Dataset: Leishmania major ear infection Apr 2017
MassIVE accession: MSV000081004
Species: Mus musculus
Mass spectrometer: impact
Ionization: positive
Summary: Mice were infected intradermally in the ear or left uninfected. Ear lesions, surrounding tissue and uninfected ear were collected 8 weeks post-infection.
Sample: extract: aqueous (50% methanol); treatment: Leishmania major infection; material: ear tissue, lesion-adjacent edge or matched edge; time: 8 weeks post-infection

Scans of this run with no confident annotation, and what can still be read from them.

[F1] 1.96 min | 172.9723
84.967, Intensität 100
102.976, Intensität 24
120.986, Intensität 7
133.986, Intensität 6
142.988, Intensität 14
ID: Reads as inorganic or metal-containing ion.

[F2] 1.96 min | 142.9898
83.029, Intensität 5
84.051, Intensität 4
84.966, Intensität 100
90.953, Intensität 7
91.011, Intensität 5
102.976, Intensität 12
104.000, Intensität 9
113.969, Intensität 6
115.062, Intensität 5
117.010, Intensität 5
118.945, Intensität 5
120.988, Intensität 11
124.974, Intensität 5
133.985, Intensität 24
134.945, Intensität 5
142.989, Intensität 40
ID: Reads as inorganic or metal-containing ion.

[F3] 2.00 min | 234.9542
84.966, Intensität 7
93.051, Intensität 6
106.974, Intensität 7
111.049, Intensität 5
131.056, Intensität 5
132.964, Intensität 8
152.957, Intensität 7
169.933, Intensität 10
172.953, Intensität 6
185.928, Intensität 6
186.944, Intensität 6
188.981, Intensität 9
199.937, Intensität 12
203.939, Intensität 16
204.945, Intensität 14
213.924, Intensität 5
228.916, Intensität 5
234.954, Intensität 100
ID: Precursor loses CH2O to 204.945.

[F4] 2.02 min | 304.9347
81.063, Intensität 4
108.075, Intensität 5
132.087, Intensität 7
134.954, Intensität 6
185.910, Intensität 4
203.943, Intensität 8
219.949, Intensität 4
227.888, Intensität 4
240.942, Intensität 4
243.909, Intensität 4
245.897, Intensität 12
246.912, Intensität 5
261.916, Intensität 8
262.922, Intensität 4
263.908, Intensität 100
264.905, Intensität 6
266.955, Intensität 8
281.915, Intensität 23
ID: Reads as inorganic or metal-containing ion. This scan alone may not settle the call.

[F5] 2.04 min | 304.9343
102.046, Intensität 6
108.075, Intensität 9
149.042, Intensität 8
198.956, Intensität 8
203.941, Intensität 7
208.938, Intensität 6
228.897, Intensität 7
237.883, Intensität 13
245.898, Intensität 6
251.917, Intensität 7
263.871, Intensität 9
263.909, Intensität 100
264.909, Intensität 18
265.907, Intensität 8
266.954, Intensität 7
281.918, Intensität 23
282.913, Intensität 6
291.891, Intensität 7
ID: Reads as inorganic or metal-containing ion. This scan alone may not settle the call.

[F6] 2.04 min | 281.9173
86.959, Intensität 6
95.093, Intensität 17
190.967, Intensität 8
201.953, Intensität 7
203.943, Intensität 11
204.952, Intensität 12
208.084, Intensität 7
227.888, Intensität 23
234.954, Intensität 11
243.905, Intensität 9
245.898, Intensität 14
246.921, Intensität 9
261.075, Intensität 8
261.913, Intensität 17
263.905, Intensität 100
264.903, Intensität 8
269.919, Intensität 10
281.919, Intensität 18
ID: Precursor loses HF to 261.913, 2 H2O to 245.898, 3 H2O to 227.888.

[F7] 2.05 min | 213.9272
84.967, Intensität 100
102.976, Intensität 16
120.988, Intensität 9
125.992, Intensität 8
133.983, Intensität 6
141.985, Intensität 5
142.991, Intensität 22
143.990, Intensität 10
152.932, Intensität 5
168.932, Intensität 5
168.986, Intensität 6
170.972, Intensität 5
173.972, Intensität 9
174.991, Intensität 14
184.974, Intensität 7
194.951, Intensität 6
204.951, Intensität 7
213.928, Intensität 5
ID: Reads as inorganic or metal-containing ion. This scan alone may not settle the call.

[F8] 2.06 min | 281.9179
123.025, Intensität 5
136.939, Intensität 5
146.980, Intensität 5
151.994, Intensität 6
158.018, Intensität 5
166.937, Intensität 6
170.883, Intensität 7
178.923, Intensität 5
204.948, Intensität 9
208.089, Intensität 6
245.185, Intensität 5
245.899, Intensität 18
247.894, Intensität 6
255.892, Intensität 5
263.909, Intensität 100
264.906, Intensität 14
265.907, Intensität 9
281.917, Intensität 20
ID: Precursor loses H2O to 263.909, 2 H2O to 245.899.

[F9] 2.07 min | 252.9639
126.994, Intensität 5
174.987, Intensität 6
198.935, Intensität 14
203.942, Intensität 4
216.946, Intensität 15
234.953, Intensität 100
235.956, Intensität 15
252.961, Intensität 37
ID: Reads as inorganic or metal-containing ion.

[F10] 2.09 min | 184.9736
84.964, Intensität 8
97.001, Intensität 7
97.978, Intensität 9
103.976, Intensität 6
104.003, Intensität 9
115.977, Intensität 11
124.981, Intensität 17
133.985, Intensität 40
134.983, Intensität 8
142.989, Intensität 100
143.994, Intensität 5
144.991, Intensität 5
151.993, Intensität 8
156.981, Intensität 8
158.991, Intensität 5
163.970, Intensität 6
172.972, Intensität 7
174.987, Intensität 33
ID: Reads as inorganic or metal-containing ion.

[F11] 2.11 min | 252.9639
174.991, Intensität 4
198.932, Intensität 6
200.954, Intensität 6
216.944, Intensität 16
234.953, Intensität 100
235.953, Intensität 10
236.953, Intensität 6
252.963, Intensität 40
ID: Reads as inorganic or metal-containing ion.

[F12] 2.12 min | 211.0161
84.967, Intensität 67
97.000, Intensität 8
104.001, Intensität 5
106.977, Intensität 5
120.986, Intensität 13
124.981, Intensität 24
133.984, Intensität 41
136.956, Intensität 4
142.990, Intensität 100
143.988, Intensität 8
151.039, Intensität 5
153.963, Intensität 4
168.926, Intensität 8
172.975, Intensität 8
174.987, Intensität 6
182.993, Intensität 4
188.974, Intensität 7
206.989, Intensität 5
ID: Reads as inorganic or metal-containing ion.

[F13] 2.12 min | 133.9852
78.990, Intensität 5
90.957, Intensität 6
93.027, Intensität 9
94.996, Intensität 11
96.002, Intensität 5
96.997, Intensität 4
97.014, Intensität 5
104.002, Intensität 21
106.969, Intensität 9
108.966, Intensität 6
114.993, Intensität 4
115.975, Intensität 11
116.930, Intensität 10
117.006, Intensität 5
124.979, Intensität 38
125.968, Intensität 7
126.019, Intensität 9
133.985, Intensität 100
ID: Precursor loses H2O to 115.975.

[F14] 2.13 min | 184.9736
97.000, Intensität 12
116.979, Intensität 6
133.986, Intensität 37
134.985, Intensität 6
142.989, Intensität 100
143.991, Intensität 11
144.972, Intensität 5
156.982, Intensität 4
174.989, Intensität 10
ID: Reads as inorganic or metal-containing ion.

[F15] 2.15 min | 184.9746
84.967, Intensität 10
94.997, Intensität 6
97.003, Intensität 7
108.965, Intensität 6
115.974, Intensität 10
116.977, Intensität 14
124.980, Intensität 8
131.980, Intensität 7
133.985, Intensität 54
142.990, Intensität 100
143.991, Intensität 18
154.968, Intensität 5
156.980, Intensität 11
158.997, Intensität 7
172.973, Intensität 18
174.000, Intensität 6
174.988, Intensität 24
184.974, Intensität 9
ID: Reads as inorganic or metal-containing ion.

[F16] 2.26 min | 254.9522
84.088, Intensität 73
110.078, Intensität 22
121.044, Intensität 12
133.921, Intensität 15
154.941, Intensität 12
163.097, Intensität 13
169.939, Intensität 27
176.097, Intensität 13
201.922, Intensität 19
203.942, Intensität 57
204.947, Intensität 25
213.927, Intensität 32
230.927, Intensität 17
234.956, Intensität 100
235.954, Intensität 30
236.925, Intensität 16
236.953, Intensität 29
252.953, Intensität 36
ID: Reads as inorganic or metal-containing ion. This scan alone may not settle the call.

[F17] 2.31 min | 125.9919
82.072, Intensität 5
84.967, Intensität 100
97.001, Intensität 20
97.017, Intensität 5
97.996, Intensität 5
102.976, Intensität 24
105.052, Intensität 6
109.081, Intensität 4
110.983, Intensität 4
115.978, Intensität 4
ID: Reads as inorganic or metal-containing ion.

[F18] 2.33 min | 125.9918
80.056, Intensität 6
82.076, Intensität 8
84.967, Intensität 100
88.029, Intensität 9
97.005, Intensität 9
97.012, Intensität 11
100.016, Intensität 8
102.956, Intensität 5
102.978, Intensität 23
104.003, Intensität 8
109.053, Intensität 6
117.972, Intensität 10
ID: Reads as inorganic or metal-containing ion.

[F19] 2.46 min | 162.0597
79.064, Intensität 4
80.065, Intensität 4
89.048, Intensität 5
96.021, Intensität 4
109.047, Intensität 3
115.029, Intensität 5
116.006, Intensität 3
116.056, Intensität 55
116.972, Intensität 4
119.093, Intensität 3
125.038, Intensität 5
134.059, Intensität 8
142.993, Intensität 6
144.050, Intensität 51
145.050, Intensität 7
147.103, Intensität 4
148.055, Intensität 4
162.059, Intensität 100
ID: Ion formula C6H12NO2S+; adduct and structure open. This scan alone may not settle the call.

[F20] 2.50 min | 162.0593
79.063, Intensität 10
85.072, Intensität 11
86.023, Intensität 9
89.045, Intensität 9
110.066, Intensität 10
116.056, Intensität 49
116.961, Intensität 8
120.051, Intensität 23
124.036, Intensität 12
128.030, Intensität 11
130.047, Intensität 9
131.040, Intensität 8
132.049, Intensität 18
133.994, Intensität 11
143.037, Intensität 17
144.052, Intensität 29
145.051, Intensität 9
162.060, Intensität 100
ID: Ion formula C6H12NO2S+; adduct and structure open. This scan alone may not settle the call.

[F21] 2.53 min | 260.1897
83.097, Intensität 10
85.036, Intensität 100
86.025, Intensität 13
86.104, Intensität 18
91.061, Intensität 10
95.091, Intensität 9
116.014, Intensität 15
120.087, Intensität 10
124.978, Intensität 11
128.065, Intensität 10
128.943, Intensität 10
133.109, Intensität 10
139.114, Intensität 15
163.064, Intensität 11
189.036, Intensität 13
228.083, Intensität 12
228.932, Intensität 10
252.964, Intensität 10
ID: Not annotated.

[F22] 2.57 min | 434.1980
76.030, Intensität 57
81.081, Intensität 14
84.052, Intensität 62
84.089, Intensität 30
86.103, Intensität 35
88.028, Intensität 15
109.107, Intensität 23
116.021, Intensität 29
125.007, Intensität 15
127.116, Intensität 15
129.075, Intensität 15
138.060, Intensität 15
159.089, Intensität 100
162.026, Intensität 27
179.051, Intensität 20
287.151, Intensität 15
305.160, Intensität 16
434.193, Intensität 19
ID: Precursor loses C5H7NO3 to 305.160.

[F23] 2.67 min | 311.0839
85.034, Intensität 29
92.056, Intensität 100
93.061, Intensität 11
108.049, Intensität 66 C3H10NOS+
109.054, Intensität 9
110.040, Intensität 19
113.046, Intensität 11
124.059, Intensität 8
126.074, Intensität 10
141.059, Intensität 15
154.067, Intensität 12 C11H8N+
156.019, Intensität 33
156.082, Intensität 84 C11H10N+
157.085, Intensität 11
218.031, Intensität 10
230.082, Intensität 8
245.106, Intensität 15 C12H13N4O2+ loss of H2O2S
311.081, Intensität 26 C12H15N4O4S+ precursor
ID: [M+H]+ of C12H14N4O4S, probably Sulfadimethoxine, COc1cc(NS(=O)(=O)c2ccc(N)cc2)nc(OC)n1. Class: Benzene and substituted derivatives.
Chance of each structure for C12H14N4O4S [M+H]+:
Sulfadimethoxine, COc1cc(NS(=O)(=O)c2ccc(N)cc2)nc(OC)n1, p=76%
Sulfadoxine, COc1ncnc(NS(=O)(=O)c2ccc(N)cc2)c1OC, p=8%
sulphamoprine, COc1cc(OC)nc(NS(=O)(=O)c2ccc(N)cc2)n1, p=7%
not listed, p=9%

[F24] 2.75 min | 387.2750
81.072, Intensität 5
83.092, Intensität 4
123.121, Intensität 6
178.125, Intensität 6 C11H16NO+
205.136, Intensität 100 C12H17N2O+
206.137, Intensität 18
214.927, Intensität 4
ID: Tentative composition C20H36N4NaO2+. This scan alone may not settle the call.

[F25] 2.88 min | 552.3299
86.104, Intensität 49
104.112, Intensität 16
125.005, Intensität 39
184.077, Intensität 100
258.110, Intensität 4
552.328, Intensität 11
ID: Ion formula C26H51NO9P+; adduct and structure open.
